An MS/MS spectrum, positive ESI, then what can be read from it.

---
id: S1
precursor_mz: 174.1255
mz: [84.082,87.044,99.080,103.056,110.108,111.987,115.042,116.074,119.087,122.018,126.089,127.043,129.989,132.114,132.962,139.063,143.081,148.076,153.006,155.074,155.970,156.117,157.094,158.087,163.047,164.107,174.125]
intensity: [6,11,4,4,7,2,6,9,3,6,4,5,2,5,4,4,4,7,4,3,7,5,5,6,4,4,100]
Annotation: Ion formula probably C7H16N3O2+. A better scan would help confirm this. Elutes at 0.9 min.

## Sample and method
Organism: Mus musculus
Acquired on: maXis
Sample: treatment: normal chow diet; health: CD8KO; antibiotics: none; genotype: Cd8a knockout; extract: ethanol-water (9:1); strain: C57Bl/6; method: reverse phase C18, ESI positive, maXis Impact HD; time: 6 months; material: feces
Study: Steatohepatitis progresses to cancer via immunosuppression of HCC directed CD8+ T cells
